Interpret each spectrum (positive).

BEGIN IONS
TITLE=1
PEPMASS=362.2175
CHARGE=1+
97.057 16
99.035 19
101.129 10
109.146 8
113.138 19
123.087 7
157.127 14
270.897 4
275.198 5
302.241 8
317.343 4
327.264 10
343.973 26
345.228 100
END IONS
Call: The ion is C17H32NO7+. This scan alone may not settle the call. RT 704 s.

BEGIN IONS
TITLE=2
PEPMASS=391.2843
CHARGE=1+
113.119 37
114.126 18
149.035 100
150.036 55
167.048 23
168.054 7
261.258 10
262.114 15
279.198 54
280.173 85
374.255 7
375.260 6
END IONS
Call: Best ion formula, uncertain: C24H39O4+. This scan alone may not settle the call. Some main peaks are unassigned, so the spectrum may be mixed. RT 706 s.

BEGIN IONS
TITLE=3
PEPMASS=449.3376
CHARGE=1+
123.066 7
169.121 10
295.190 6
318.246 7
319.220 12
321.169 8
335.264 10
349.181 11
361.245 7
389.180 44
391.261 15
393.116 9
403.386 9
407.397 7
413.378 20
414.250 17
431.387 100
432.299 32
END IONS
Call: Best ion formula, uncertain: C26H45N2O4+. This scan alone may not settle the call. RT 710 s.

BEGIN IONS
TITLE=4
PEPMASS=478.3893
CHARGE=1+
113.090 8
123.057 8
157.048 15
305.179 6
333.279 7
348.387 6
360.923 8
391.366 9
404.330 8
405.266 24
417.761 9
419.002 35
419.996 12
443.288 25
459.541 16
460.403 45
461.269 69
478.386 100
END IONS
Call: Best ion formula, uncertain: C29H52NO4+. This scan alone may not settle the call. Some main peaks are unassigned, so the spectrum may be mixed. RT 710 s.

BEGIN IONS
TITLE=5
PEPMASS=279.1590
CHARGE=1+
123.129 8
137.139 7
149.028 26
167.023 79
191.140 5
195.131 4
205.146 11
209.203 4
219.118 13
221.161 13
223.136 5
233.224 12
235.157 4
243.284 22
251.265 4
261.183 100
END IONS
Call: The ion is C16H23O4+. This scan alone may not settle the call. Some main peaks are unassigned, so the spectrum may be mixed. RT 718 s.

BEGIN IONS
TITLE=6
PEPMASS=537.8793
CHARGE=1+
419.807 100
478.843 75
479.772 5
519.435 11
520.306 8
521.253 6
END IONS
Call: Reads as inorganic or metal-containing ion. This scan alone may not settle the call. RT 720 s.

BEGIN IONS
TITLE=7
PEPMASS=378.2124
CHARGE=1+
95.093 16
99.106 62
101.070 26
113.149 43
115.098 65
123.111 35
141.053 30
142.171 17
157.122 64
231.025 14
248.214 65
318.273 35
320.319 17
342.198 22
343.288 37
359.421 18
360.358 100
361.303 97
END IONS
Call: Fragments with one fitting formula: 115.098 C4H11N4+. RT 724 s.

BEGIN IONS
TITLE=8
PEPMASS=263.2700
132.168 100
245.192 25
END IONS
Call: Best ion formula, uncertain: C14H35N2O2+. This scan alone may not settle the call. Some main peaks are unassigned, so the spectrum may be mixed. RT 735 s.

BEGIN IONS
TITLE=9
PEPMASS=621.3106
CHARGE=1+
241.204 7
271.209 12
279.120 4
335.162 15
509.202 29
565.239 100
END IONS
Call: The ion is C33H51O7P2+. This scan alone may not settle the call. Some main peaks are unassigned, so the spectrum may be mixed. RT 742 s.

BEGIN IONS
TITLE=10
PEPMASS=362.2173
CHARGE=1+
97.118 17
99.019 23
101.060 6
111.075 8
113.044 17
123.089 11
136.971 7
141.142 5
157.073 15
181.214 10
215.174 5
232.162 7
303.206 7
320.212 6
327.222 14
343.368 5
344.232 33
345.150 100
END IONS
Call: The ion is C17H32NO7+. This scan alone may not settle the call. RT 743 s.

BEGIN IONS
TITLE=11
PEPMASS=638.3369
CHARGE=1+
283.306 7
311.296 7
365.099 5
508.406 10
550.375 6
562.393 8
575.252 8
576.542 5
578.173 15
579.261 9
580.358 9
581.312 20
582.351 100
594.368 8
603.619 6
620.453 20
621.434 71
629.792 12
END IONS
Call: Best ion formula, uncertain: C33H54NO7P2+. Another ion of the same compound would help confirm this. RT 746 s.

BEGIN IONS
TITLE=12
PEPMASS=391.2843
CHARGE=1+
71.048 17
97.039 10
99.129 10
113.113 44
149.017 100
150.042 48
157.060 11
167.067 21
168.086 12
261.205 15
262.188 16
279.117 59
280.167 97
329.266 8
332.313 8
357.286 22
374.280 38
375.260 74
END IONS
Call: Best ion formula, uncertain: C24H39O4+. This scan alone may not settle the call. Some main peaks are unassigned, so the spectrum may be mixed. RT 751 s.

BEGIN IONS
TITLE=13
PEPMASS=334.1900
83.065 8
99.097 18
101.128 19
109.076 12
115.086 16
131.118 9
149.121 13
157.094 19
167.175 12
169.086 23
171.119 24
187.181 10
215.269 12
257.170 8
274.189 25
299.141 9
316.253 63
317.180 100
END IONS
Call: Fragments with one fitting formula: 169.086 C9H13O3+, 131.118 C6H15N2O+, 115.086 C5H11N2O+, 109.076 C6H9N2+. RT 753 s.

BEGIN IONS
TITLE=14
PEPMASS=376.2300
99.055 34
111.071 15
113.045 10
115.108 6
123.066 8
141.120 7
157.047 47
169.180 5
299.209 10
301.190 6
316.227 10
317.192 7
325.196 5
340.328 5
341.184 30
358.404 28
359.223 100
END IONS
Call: Fragments with one fitting formula: 123.066 C5H7N4+, 99.055 C4H7N2O+. RT 755 s.

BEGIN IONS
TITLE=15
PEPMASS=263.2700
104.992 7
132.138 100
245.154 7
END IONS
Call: Best ion formula, uncertain: C14H35N2O2+. RT 757 s.
Peak assignments: 132.138 C7H18NO+

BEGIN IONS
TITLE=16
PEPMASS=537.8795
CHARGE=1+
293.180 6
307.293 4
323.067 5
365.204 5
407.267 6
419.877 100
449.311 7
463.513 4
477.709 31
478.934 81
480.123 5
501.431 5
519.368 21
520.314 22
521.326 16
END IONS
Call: Reads as inorganic or metal-containing ion. This scan alone may not settle the call. RT 774 s.

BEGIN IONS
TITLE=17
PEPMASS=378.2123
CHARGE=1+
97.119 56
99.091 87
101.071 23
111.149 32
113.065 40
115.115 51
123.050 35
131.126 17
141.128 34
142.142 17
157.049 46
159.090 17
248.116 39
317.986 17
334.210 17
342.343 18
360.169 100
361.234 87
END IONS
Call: The ion is C17H32NO8+. This scan alone may not settle the call. RT 781 s.

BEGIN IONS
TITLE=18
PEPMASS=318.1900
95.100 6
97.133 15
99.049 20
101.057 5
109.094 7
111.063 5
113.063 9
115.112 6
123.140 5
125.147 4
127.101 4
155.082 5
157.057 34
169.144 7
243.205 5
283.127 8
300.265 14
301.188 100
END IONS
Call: The ion is C15H28NO6+. This scan alone may not settle the call. RT 784 s.
Peak assignments: 115.112 C7H15O+

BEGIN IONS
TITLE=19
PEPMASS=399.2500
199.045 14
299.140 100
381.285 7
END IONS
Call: The ion is C18H40O7P+. This scan alone may not settle the call. Some main peaks are unassigned, so the spectrum may be mixed. RT 793 s.

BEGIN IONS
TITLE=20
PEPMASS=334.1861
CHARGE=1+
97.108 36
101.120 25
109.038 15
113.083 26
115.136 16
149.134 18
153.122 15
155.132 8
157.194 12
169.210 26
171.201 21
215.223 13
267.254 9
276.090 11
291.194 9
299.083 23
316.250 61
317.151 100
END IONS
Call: Best ion formula, uncertain: C15H28NO7+. This scan alone may not settle the call. Some main peaks are unassigned, so the spectrum may be mixed. RT 795 s.

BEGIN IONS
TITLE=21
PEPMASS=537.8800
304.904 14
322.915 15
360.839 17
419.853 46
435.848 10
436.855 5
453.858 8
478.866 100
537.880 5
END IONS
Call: Reads as inorganic or metal-containing ion. RT 797 s.

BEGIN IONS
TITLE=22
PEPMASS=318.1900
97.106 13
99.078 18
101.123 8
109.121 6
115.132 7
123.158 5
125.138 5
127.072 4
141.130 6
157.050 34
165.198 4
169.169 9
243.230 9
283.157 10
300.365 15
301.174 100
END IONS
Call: The ion is C15H28NO6+. This scan alone may not settle the call. Some main peaks are unassigned, so the spectrum may be mixed. RT 809 s.

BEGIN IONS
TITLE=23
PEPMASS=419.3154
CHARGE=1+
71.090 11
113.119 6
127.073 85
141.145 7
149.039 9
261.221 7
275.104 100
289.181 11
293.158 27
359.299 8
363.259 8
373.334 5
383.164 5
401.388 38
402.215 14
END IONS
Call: Best ion formula, uncertain: C26H43O4+. Some main peaks are unassigned, so the spectrum may be mixed. RT 811 s.

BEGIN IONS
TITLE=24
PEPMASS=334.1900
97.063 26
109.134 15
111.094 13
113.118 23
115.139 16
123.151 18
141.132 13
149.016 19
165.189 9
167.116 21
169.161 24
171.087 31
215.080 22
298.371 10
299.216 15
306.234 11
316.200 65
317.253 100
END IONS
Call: Fragments with one fitting formula: 171.087 C6H11N4O2+. RT 820 s.

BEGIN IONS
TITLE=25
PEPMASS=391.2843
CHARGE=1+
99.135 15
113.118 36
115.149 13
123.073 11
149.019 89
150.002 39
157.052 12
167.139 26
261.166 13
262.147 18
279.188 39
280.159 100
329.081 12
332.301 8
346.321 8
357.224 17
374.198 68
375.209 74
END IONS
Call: Best ion formula, uncertain: C24H39O4+. Some main peaks are unassigned, so the spectrum may be mixed. RT 829 s.

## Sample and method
Mass spectrometer: LTQ Velos ETD
Run type: pooled QC
Method: LC-MS/MS lipidomics, positive mode
Study: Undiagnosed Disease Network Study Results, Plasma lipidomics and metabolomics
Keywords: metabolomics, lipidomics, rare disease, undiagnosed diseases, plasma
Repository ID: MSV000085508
